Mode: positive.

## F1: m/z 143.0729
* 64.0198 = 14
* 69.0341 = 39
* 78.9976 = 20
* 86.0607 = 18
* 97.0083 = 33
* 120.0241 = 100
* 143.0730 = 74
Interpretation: Fragments with one fitting formula: 69.0341 C4H5O+. Eluted at 4.6 min.

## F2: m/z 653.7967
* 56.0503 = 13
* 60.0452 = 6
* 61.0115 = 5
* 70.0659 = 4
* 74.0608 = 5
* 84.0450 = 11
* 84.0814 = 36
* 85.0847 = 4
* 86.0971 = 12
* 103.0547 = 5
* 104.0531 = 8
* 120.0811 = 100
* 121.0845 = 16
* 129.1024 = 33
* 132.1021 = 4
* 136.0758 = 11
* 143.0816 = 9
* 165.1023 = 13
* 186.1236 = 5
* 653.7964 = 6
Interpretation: Fragments with one fitting formula: 143.0816 C6H11N2O2+, 120.0811 C8H10N+, 103.0547 C8H7+, 86.0971 C5H12N+, 84.0814 C5H10N+, 84.0450 C4H6NO+, 74.0608 C3H8NO+, 60.0452 C2H6NO+, 56.0503 C3H6N+. Commonly read as 120.0811 (phenylalanine immonium), 84.0814 (lysine or pipecolate immonium), though other structures fit. Eluted at 4.9 min.

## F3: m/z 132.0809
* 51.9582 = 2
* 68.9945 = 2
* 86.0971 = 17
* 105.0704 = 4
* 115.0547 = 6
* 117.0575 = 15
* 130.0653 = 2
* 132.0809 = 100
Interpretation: The ion is C9H10N+. Likely class: Indoles and derivatives. Eluted at 4.6 min.
Peaks:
132.0809: precursor
117.0575: C8H7N+•
115.0547: C9H7+ (NH3 lost)
105.0704: C8H9+ (HCN lost)

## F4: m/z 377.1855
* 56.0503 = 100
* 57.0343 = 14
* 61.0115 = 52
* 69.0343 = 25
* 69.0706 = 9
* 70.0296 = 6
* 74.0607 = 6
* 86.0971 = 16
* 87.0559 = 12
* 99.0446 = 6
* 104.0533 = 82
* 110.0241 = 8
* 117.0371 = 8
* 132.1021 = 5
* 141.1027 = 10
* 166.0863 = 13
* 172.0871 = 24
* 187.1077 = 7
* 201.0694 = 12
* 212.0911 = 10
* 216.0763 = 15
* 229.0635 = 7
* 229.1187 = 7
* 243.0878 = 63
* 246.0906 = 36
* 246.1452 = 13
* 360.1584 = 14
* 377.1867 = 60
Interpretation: Tentatively Met-Asn-Ile, CCC(C)C(NC(=O)C(CC(N)=O)NC(=O)C(N)CCSC)C(=O)O or a related isomer (C15H28N4O5S, [M+H]+). Eluted at 4.8 min.
Peaks:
377.1867: precursor
246.1452: C10H20N3O4+
229.1187: C10H17N2O4+
212.0911: C8H12N4O3+•
201.0694: C8H13N2O2S+
187.1077: C8H15N2O3+
172.0871: C10H10N3+
166.0863: C9H12NO2+
141.1027: C7H13N2O+
132.1021: C6H14NO2+
117.0371: C5H9OS+
110.0241: C5H4NO2+
104.0533: C4H10NS+
99.0446: C5H7O2+
87.0559: C3H7N2O+
86.0971: C5H12N+
74.0607: C3H8NO+
70.0296: C3H4NO+
69.0706: C5H9+
69.0343: C4H5O+
61.0115: C2H5S+
57.0343: C3H5O+
56.0503: C3H6N+
Chance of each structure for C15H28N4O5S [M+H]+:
35% Met-Asn-Ile, CCC(C)C(NC(=O)C(CC(N)=O)NC(=O)C(N)CCSC)C(=O)O
65% other

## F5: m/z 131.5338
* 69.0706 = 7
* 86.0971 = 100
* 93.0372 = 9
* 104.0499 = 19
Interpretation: Not annotated. Eluted at 4.8 min.

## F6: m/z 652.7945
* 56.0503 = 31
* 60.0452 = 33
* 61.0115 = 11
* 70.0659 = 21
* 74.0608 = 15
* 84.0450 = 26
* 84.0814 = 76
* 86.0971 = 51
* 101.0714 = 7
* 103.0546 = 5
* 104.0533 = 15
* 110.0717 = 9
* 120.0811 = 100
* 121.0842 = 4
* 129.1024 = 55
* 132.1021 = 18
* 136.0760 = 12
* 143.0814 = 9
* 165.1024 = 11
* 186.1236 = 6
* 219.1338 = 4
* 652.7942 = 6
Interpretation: Fragments with one fitting formula: 143.0814 C6H11N2O2+, 120.0811 C8H10N+, 110.0717 C5H8N3+, 103.0546 C8H7+, 101.0714 C4H9N2O+, 86.0971 C5H12N+, 84.0814 C5H10N+, 84.0450 C4H6NO+, 74.0608 C3H8NO+, 70.0659 C4H8N+, 60.0452 C2H6NO+, 56.0503 C3H6N+. Commonly read as 120.0811 (phenylalanine immonium), 86.0971 (leucine or isoleucine immonium), 84.0814 (lysine or pipecolate immonium), though other structures fit. Eluted at 4.9 min.

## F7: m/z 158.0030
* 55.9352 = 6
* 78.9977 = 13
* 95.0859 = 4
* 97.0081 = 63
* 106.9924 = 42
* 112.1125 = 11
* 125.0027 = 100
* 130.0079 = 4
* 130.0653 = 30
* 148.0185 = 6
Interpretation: Unknown. Eluted at 4.6 min.

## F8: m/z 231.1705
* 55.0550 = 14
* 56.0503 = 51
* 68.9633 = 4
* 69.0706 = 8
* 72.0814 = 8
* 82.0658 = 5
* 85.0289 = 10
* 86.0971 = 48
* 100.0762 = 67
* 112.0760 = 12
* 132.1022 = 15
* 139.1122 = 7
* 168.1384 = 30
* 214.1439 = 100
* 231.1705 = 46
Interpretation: Tentatively 2-(5-aminopentanoylamino)-4-methylpentanoic acid, CC(C)CC(NC(=O)CCCCN)C(=O)O or a related isomer (C11H22N2O3, [M+H]+). Likely class: Carboxylic acids and derivatives. Eluted at 4.7 min.
Peaks:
231.1705: precursor
214.1439: C11H20NO3+ (NH3 lost)
168.1384: C10H18NO+ (CH5NO2 lost)
139.1122: C9H15O+ (C2H8N2O2 lost)
132.1022: C6H14NO2+ (C5H9NO lost)
112.0760: C6H10NO+
100.0762: C5H10NO+
86.0971: C5H12N+
85.0289: C4H5O2+
82.0658: C5H8N+
72.0814: C4H10N+
69.0706: C5H9+
56.0503: C3H6N+
55.0550: C4H7+
Chance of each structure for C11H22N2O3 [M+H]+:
56% 2-(5-aminopentanoylamino)-4-methylpentanoic acid, CC(C)CC(NC(=O)CCCCN)C(=O)O
44% other

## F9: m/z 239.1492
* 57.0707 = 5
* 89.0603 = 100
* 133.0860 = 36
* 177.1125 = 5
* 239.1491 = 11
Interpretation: Likely pentaethylene glycol, OCCOCCOCCOCCOCCO (C10H22O6, [M+H]+). Likely class: Organooxygen compounds. Eluted at 4.6 min.
Peaks:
239.1491: precursor
177.1125: C8H17O4+ from *CCOCCOCCOCCO
133.0860: C6H13O3+ from *CCOCCOCCO
89.0603: C4H9O2+ from *CCOCCO
57.0707: C4H9+
Chance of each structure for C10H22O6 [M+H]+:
89% pentaethylene glycol, OCCOCCOCCOCCOCCO
11% other

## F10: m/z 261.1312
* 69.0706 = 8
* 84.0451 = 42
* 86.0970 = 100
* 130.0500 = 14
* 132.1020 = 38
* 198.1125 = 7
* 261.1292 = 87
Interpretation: Fragments with one fitting formula: 86.0970 C5H12N+, 84.0451 C4H6NO+, 69.0706 C5H9+. Commonly read as 86.0970 (leucine or isoleucine immonium), 84.0451 (glutamate or glutamine fragment), though other structures fit. Eluted at 4.6 min.

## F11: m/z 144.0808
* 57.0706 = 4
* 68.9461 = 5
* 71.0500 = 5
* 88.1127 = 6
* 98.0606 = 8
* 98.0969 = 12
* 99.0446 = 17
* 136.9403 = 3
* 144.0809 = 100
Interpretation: Ion formula probably C10H10N+. This scan alone may not settle the call. Eluted at 4.9 min.

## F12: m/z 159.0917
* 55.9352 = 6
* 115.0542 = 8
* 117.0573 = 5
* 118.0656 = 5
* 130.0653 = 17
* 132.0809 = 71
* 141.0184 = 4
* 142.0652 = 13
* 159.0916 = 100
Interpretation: Ion C10H11N2+, likely [M+H]+ of C10H10N2; structure open. Eluted at 4.6 min.
Peaks:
159.0916: precursor
142.0652: C10H8N+ (NH3 lost)
132.0809: C9H10N+ (HCN lost)
130.0653: C9H8N+ (CH3N lost)
118.0656: C8H8N+ (C2H3N lost)
115.0542: C9H7+ (CH4N2 lost)
Chance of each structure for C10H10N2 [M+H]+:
15% 1,2,3,4-tetrahydropyrrolo[2,3-b]indole, c1ccc2c3c([nH]c2c1)NCC3
85% other

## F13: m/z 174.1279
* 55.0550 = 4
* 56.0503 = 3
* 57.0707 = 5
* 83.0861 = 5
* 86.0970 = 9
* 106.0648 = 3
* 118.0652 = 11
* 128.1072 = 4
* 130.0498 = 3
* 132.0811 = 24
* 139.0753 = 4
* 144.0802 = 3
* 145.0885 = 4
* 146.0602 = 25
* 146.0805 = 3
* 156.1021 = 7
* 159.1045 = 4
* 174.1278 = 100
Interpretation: The ion is C12H16N+. Eluted at 4.8 min.
Peaks:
174.1278: precursor
159.1045: C11H13N+•
145.0885: C10H11N+•
132.0811: C9H10N+ (C3H6 lost)
118.0652: C8H8N+ (C4H8 lost)
106.0648: C7H8N+ (C5H8 lost)
86.0970: C5H12N+ (C7H4 lost)
83.0861: C6H11+ (C6H5N lost)
57.0707: C4H9+
56.0503: C3H6N+
55.0550: C4H7+
Chance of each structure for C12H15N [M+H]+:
18% 2,2,4-Trimethyl-1,2-dihydroquinoline, CC1=CC(C)(C)Nc2ccccc21
82% other

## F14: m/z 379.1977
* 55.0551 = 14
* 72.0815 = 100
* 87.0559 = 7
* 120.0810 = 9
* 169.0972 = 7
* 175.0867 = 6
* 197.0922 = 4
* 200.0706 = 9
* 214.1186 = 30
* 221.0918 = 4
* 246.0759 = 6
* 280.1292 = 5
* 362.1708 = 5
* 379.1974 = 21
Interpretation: Likely Val-Asn-Phe, CC(C)C(N)C(=O)NC(CC(N)=O)C(=O)NC(Cc1ccccc1)C(=O)O or a close isomer (C18H26N4O5, [M+H]+). Likely class: Polypeptides. Eluted at 4.8 min.
Peaks:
379.1974: precursor
214.1186: C9H16N3O3+
200.0706: C12H10NO2+
197.0922: C9H13N2O3+
175.0867: C10H11N2O+
169.0972: C8H13N2O2+
120.0810: C8H10N+
87.0559: C3H7N2O+
72.0815: C4H10N+
55.0551: C4H7+
Chance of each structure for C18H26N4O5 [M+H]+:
78% Val-Asn-Phe, CC(C)C(N)C(=O)NC(CC(N)=O)C(=O)NC(Cc1ccccc1)C(=O)O
22% other

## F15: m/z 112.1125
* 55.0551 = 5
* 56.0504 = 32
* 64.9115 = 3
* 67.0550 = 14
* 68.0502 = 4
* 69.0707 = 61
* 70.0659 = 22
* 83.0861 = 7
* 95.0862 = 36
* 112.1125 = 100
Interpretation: Ion C7H14N+, likely [M+H]+ of C7H13N; structure open. Eluted at 4.7 min.
Peaks:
112.1125: precursor
95.0862: C7H11+ (NH3 lost)
83.0861: C6H11+ (CH3N lost)
70.0659: C4H8N+ (C3H6 lost)
69.0707: C5H9+ (C2H5N lost)
68.0502: C4H6N+ (C3H8 lost)
67.0550: C5H7+ (C2H7N lost)
56.0504: C3H6N+ (C4H8 lost)
55.0551: C4H7+ (C3H7N lost)

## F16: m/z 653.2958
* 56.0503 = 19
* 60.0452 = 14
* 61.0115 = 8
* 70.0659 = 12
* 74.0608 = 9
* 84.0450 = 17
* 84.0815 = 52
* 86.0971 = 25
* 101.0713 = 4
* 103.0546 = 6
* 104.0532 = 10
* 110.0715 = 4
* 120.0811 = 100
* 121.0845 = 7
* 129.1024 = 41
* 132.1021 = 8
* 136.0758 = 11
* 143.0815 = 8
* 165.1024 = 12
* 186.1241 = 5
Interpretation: Fragments with one fitting formula: 143.0815 C6H11N2O2+, 120.0811 C8H10N+, 103.0546 C8H7+, 86.0971 C5H12N+, 84.0815 C5H10N+, 84.0450 C4H6NO+, 74.0608 C3H8NO+, 70.0659 C4H8N+, 60.0452 C2H6NO+, 56.0503 C3H6N+. Commonly read as 120.0811 (phenylalanine immonium), 86.0971 (leucine or isoleucine immonium), 84.0815 (lysine or pipecolate immonium), though other structures fit. Eluted at 4.9 min.

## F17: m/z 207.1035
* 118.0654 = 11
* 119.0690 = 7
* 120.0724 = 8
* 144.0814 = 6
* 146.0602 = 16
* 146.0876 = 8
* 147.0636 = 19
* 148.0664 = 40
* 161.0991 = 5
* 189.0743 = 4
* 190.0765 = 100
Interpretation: Fragments with one fitting formula: 144.0814 C10H10N+. Eluted at 4.6 min.

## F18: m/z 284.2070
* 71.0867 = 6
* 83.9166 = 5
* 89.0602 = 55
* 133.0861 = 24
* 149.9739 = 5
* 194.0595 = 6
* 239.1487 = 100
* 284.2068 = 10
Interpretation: The ion is C12H30NO6+. This scan alone may not settle the call. Eluted at 4.6 min.

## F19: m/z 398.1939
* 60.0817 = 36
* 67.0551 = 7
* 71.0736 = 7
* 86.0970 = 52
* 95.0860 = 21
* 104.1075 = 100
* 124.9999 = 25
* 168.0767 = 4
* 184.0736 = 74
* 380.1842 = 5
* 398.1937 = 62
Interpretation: A weak lead: LPC 8:1;O, C16H32NO8P, [M+H]+. Eluted at 4.8 min.
Peaks:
398.1937: precursor
380.1842: C16H31NO7P+ (H2O lost)
184.0736: C5H15NO4P+
124.9999: C2H6O4P+
104.1075: C5H14NO+
95.0860: C7H11+
86.0970: C5H12N+
67.0551: C5H7+
60.0817: C3H10N+

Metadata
Source: Mus musculus domesticus
Acquired on: Q Exactive
Material: serum
Title: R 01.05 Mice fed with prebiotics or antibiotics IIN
